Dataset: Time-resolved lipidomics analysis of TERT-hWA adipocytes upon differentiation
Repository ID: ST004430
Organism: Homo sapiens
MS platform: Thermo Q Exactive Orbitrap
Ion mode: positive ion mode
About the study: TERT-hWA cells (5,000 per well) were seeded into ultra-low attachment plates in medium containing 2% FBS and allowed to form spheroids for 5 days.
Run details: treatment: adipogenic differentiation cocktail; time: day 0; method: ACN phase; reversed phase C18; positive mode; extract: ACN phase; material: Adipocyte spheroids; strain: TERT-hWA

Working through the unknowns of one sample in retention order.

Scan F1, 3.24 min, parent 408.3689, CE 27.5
57.0707   0.14 C4H9+; 63.9226   0.04; 71.0864   0.12 C5H11+; 85.1019   0.13 C6H13+; 89.0604   0.75; 90.9773   0.13; 97.0059   0.11; 99.1177   0.05 C7H15+; 107.0709   0.11 C4H11O3+; 114.9975   0.04; 123.0373   0.04; 133.0863   0.52; 149.1177   0.09 C7H17O3+; 151.0966   0.06 C6H15O4+; 164.9209   0.14; 177.1124   0.05; 195.1232   0.54 C8H19O5+; 204.9134   0.08; 222.8797   0.06; 224.8764   0.06; 251.0472   1.00; 282.8305   0.05; 311.1050   0.15; 363.3107   0.06 C20H43O5+
Call: Tentative composition C22H50NO5+.
Chance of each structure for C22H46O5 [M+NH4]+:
0.39 2-[2-[2-(2-tetradecoxyethoxy)ethoxy]ethoxy]ethanol, CCCCCCCCCCCCCCOCCOCCOCCOCCO
0.03 CCCCCCCCCCCCC(C)OCCOCCOCCOCCO (in silico)
0.58 not listed

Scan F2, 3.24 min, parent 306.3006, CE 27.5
57.0708   0.54 C4H9+; 66.0316   0.07; 66.0335   0.27; 71.0863   0.58 C5H11+; 85.1019   0.44 C6H13+; 89.0604   0.21; 90.9773   0.10; 91.0548   0.06; 97.0076   0.12; 99.1174   0.09 C7H15+; 107.0708   0.44 C4H11O3+; 107.9674   0.04; 113.1329   0.05 C8H17+; 127.1489   0.05 C9H19+; 164.9209   1.00; 167.1282   0.08; 180.8950   0.08; 219.1747   0.39
Call: Ion C17H40NO3+, likely [M+NH4]+ of C17H36O3; structure open.
Chance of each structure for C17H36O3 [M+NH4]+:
0.22 2-(2-tridecoxyethoxy)ethanol, CCCCCCCCCCCCCOCCOCCO
0.04 2-[2-(11-methyldodecoxy)ethoxy]ethanol, CC(C)CCCCCCCCCCOCCOCCO
0.74 not listed

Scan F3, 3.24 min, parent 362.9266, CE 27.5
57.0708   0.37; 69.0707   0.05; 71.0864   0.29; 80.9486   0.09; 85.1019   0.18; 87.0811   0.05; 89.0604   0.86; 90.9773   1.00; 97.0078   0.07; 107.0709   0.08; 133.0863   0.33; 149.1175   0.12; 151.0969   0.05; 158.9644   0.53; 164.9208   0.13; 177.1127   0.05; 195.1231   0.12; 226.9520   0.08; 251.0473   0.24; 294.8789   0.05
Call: Reads as salt cluster ion (C5H5O10Na6+). The spectrum may be mixed.

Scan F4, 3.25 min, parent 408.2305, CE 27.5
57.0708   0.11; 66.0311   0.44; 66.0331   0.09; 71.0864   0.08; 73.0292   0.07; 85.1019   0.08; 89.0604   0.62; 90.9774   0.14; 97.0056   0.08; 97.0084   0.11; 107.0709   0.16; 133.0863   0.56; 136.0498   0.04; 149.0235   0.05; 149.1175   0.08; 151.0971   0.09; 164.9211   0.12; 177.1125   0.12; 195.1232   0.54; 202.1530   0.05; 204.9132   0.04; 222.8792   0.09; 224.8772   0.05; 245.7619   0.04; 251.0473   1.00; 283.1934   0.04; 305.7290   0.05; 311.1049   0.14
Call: By mass alone: 151.0971 C6H15O4+, 149.1175 C7H17O3+, 149.0235 C8H5O3+, 133.0863 C6H13O3+, 107.0709 C4H11O3+, 89.0604 C4H9O2+. Possible markers: 133.0863 (polyethylene glycol unit), 89.0604 (polyethylene glycol unit). Formula: undetermined. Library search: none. The spectrum may be mixed.

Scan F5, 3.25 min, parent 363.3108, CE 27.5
57.0708   0.40 C4H9+; 69.0707   0.07 C5H9+; 71.0864   0.34 C5H11+; 85.1019   0.23 C6H13+; 87.0812   0.04 C5H11O+; 89.0604   1.00; 90.9773   0.60; 107.0709   0.13 C4H11O3+; 133.0863   0.41; 149.0238   0.04; 149.1176   0.14 C7H17O3+; 151.0967   0.06 C6H15O4+; 158.9644   0.27; 164.9207   0.06; 195.1229   0.12 C8H19O5+; 226.9520   0.05; 251.0474   0.24
Call: [M+H]+ of C20H42O5; a weak lead is 3,6,9,12-Tetraoxatetracosan-1-ol, CCCCCCCCCCCCOCCOCCOCCOCCO or something close to it. Likely class: Organooxygen compounds. The spectrum may be mixed.
Chance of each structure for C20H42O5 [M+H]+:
0.58 3,6,9,12-Tetraoxatetracosan-1-ol, CCCCCCCCCCCCOCCOCCOCCOCCO
0.04 2-[2-[2-[2-(3-methylundecoxy)ethoxy]ethoxy]ethoxy]ethanol, CCCCCCCCC(C)CCOCCOCCOCCOCCO
0.03 2-[2-[2-[2-(5-methylundecoxy)ethoxy]ethoxy]ethoxy]ethanol, CCCCCCC(C)CCCCOCCOCCOCCOCCO
0.35 not listed

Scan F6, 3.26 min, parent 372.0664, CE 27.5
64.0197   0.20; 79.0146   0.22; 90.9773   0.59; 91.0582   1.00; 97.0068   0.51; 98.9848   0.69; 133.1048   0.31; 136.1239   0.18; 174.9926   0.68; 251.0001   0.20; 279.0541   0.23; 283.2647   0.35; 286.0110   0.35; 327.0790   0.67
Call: Reads as inorganic or metal-containing ion. This scan alone may not settle the call. The spectrum may be mixed.

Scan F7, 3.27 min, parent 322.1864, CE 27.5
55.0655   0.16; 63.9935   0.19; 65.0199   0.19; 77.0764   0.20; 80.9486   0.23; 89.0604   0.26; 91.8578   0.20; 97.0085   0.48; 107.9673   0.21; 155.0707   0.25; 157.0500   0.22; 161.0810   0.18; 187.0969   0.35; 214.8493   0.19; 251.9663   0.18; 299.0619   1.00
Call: By mass alone: 161.0810 C7H13O4+, 89.0604 C4H9O2+. Possible markers: 89.0604 (polyethylene glycol unit). Formula: undetermined. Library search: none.

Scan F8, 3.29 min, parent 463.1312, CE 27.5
73.0476   0.11; 90.9776   0.05; 91.0580   0.20 C4H11S+; 97.0078   0.24; 149.0449   0.06; 164.9209   0.08; 167.0560   0.13; 209.1028   0.06; 223.0640   0.73; 225.0437   0.25; 242.9840   0.04 C9H2F3N2OS+; 254.2641   0.04; 281.0516   0.05; 285.0100   0.13; 297.0838   0.05; 299.0623   1.00 C16H13NO3S+•; 353.2149   0.04; 355.0711   0.13 C19H13F2N2OS+; 359.0275   0.05; 359.1192   0.07 C22H16FN2O2+; 360.0302   0.05 C18H9F3NO2S+
Call: Tentative composition C23H22F3N2O3S+.
